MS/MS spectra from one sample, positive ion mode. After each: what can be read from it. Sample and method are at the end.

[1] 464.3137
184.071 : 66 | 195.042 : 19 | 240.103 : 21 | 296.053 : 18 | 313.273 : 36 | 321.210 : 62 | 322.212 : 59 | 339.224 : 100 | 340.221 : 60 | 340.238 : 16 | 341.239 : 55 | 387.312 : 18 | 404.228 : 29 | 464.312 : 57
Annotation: Ion formula probably C23H47NO6P+. This scan alone may not settle the call. Some main peaks are unassigned, so the spectrum may be mixed. Observed at 2.4 min.

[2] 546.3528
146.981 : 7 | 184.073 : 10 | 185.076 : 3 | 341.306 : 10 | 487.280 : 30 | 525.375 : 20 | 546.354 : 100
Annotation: A weak lead: PC O-18:0, C26H54NO7P, [M+Na]+. Observed at 2.2 min.
Peaks: 341.306 = C21H41O3+ | 487.280 = C23H45NaO7P+ (C3H9N lost) | 546.354 = C26H54NNaO7P+ (precursor)

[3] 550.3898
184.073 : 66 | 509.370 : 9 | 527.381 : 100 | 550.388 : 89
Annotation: The ion is C28H57NO7P+. Observed at 2.4 min.

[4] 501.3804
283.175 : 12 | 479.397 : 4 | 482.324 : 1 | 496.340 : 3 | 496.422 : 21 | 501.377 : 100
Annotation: Ion formula probably C26H54NaO7+. Observed at 2.4 min.

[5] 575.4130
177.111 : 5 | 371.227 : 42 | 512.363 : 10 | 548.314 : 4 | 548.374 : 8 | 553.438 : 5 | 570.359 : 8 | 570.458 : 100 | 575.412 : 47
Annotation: Ion formula probably C29H60NaO9+. This ion alone may not settle the call. Some main peaks are unassigned, so the spectrum may be mixed. Observed at 2.0 min.

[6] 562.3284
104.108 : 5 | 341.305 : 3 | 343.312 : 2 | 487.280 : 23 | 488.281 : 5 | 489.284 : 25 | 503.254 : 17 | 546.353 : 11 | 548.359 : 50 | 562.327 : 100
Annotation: Mass differences fit C3H9N to 503.254. By mass alone: 104.108 C5H14NO+. Observed at 2.4 min.

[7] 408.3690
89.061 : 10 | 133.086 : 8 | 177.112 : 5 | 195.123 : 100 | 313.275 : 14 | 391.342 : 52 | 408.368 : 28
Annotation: [M+NH4]+ of C22H46O5; a weak lead is 2-[2-[2-(2-tetradecoxyethoxy)ethoxy]ethoxy]ethanol, CCCCCCCCCCCCCCOCCOCCOCCOCCO or something close to it. Class: Organooxygen compounds. Observed at 2.6 min.
Possible structures for C22H46O5 [M+NH4]+ (probability): 0.51 2-[2-[2-(2-tetradecoxyethoxy)ethoxy]ethoxy]ethanol, CCCCCCCCCCCCCCOCCOCCOCCOCCO | 0.49 other
Peaks: 195.123 = C8H19O5+ | 313.275 = C19H37O3+ (C3H13NO2 lost) | 391.342 = C22H47O5+ (NH3 lost) | 408.368 = C22H50NO5+ (precursor)

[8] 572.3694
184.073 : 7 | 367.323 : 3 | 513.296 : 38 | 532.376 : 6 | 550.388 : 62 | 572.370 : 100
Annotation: The ion is C28H56NNaO7P+. Observed at 2.5 min.

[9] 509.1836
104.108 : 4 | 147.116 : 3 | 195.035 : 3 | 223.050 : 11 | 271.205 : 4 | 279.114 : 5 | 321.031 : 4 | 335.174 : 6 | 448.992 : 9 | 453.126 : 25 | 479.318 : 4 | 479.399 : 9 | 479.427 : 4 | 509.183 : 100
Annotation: By mass alone: 147.116 C11H15+, 104.108 C5H14NO+. Observed at 2.1 min.

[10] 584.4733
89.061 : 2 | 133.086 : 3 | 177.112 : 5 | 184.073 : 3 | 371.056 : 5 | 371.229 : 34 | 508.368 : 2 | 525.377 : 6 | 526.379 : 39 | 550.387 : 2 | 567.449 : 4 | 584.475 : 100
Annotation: The ion is C30H66NO9+. Observed at 2.4 min.

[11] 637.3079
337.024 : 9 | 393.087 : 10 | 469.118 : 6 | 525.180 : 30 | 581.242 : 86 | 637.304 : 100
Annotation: Ion formula probably C33H51O8P2+. This ion alone may not settle the call. Observed at 2.6 min.
Peaks: 337.024 = C11H15O8P2+ | 393.087 = C15H23O8P2+ | 469.118 = C21H27O8P2+ | 525.180 = C25H35O8P2+ | 581.242 = C29H43O8P2+ (C4H8 lost) | 637.304 = C33H51O8P2+ (precursor)

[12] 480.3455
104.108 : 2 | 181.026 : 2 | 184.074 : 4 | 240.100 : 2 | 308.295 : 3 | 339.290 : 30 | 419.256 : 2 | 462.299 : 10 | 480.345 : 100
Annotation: A weak lead: LPE O-19:1, C24H50NO6P, [M+H]+. Observed at 1.9 min.
Peaks: 104.108 = C5H14NO+ | 181.026 = C5H10O5P+ | 184.074 = C5H15NO4P+ | 240.100 = C8H19NO5P+ | 308.295 = C20H38NO+ | 339.290 = C21H39O3+ | 480.345 = C24H51NO6P+ (precursor)

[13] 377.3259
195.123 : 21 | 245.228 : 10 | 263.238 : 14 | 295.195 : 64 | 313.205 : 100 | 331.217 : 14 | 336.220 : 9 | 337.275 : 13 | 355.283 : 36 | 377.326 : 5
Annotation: The ion is C21H45O5+. This ion alone may not settle the call. Some main peaks are unassigned, so the spectrum may be mixed. Observed at 2.2 min.

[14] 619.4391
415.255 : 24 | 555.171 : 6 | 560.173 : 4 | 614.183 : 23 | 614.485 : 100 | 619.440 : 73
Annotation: Ion formula probably C31H64NaO10+. This ion alone may not settle the call. Observed at 2.0 min.

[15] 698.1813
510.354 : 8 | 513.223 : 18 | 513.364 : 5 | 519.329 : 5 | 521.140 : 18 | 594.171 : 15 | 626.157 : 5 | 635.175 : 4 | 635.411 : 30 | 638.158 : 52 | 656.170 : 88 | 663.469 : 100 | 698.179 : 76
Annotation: Mass differences fit C2H2O to 656.170, C2H4O2 to 638.158. Observed at 1.9 min.

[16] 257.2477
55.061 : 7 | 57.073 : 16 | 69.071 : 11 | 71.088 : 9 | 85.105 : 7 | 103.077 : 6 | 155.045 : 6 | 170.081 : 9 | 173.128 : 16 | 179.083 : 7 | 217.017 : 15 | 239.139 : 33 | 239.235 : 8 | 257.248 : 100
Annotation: Ion formula probably C16H33O2+. Observed at 2.7 min.

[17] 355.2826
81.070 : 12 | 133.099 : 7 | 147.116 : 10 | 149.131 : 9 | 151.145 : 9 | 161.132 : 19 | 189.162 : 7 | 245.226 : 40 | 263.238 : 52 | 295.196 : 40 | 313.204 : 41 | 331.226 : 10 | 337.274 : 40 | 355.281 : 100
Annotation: By mass alone: 147.116 C11H15+, 81.070 C6H9+. Observed at 2.2 min.

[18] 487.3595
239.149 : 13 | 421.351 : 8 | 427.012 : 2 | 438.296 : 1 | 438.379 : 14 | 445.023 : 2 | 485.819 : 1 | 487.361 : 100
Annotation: Ion C25H52NaO7+, likely [M+Na]+ of C25H52O7; structure open. This ion alone may not settle the call. Observed at 2.1 min.
Peaks: 239.149 = C10H23O6+ | 421.351 = C23H49O6+ (C2H3NaO lost) | 487.361 = C25H52NaO7+ (precursor)

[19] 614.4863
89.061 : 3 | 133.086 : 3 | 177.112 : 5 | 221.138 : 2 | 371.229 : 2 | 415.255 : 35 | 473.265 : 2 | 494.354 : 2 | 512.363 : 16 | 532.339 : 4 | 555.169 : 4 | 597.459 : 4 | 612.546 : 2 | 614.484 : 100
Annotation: Ion C31H68NO10+, likely [M+NH4]+ of C31H64O10; structure open. This scan alone may not settle the call. Observed at 2.0 min.
Peaks: 89.061 = C4H9O2+ | 133.086 = C6H13O3+ | 177.112 = C8H17O4+ | 221.138 = C10H21O5+ | 371.229 = C16H35O9+ | 415.255 = C18H39O10+ | 597.459 = C31H65O10+ (NH3 lost) | 614.484 = C31H68NO10+ (precursor)

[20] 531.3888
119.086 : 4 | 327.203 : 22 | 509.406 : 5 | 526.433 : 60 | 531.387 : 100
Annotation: The ion is C27H56NaO8+. This ion alone may not settle the call. Observed at 2.0 min.

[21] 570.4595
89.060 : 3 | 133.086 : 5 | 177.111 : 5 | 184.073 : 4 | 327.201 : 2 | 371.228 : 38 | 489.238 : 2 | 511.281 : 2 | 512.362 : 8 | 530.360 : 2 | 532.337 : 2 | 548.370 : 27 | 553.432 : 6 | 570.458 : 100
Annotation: Mass differences fit NH3 to 553.432. By mass alone: 89.060 C4H9O2+. Observed at 2.0 min.

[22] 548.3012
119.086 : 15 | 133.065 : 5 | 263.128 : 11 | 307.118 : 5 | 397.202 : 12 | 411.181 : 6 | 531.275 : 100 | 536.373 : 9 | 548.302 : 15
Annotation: Ion C33H42NO6+, likely [M+NH4]+ of C33H38O6; structure open. Observed at 2.1 min.
Peaks: 119.086 = C9H11+ | 133.065 = C9H9O+ | 263.128 = C15H19O4+ | 307.118 = C16H19O6+ | 397.202 = C24H29O5+ | 411.181 = C24H27O6+ | 531.275 = C33H39O6+ (NH3 lost) | 548.302 = C33H42NO6+ (precursor)

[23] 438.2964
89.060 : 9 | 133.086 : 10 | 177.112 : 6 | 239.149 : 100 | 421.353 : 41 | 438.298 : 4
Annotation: Ion formula probably C21H45NO6P+. Observed at 2.1 min.

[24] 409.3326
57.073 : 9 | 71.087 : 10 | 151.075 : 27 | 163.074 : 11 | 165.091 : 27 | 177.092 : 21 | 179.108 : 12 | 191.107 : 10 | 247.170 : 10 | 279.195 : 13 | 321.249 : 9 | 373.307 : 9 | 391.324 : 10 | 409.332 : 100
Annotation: Formula candidates: C25H45O4+ (50% of fragment height). Top candidate: [M+H]+ of C25H44O4. Assuming C25H45O4+: assigned ions: 279.195 C17H27O3+, 191.107 C12H15O2+, 179.108 C11H15O2+, 177.092 C11H13O2+, 165.091 C10H13O2+, 151.075 C9H11O2+. Observed at 2.0 min.

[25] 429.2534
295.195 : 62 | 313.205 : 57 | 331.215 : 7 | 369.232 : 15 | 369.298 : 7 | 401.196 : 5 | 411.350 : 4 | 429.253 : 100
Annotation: Formula candidates: C20H37N4O4S+ (70% of fragment height). Mass differences fit C2H4O2 to 369.232. Observed at 2.7 min.

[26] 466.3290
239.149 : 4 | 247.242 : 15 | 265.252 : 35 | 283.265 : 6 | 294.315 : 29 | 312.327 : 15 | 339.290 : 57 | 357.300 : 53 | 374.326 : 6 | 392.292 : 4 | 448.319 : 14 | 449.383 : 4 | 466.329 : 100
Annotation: Ion C23H49NO6P+, likely [M+H]+ of C23H48NO6P; structure open. This scan alone may not settle the call. Observed at 2.9 min.
Peaks: 247.242 = C18H31+ | 265.252 = C18H33O+ | 283.265 = C18H35O2+ | 294.315 = C20H40N+ | 312.327 = C20H42NO+ | 339.290 = C21H39O3+ | 392.292 = C20H43NO4P+ (C3H6O2 lost) | 448.319 = C23H47NO5P+ (H2O lost) | 466.329 = C23H49NO6P+ (precursor)

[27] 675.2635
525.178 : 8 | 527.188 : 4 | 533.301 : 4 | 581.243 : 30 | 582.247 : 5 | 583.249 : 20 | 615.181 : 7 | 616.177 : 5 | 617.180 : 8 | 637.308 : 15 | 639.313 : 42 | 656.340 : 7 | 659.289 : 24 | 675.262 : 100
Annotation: Ion formula probably C33H50KO8P2+. Observed at 2.7 min.

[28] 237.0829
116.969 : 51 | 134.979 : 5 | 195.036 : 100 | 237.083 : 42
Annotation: Reads as calcium adduct ion (CaC8H21O3S+). Observed at 3.0 min.

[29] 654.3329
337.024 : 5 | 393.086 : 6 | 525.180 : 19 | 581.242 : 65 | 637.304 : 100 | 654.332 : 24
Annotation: Tentatively CC(C)(C)c1ccc(OP2(=O)OCC3(CO2)COP(=O)(Oc2ccc(C(C)(C)C)cc2C(C)(C)C)OC3)c(C(C)(C)C)c1 (C33H50O8P2, [M+NH4]+). Observed at 2.6 min.
Possible structures for C33H50O8P2 [M+NH4]+ (probability): 0.63 CC(C)(C)c1ccc(OP2(=O)OCC3(CO2)COP(=O)(Oc2ccc(C(C)(C)C)cc2C(C)(C)C)OC3)c(C(C)(C)C)c1 | 0.37 other
Peaks: 337.024 = C11H15O8P2+ | 393.086 = C15H23O8P2+ | 525.180 = C25H35O8P2+ | 581.242 = C29H43O8P2+ (C4H11N lost) | 637.304 = C33H51O8P2+ (NH3 lost) | 654.332 = C33H54NO8P2+ (precursor)

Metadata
Sample origin: Mus musculus
Time: 10.4 months of age
Treatment: Mediterranean diet (maternal)
Material: plasma
Method: QTOF positive mode
Data set: Metabolomics Workbench ST000779 - GNPS - Lipidomics pilot project for mice exposure to bisphenol A and high fat diets
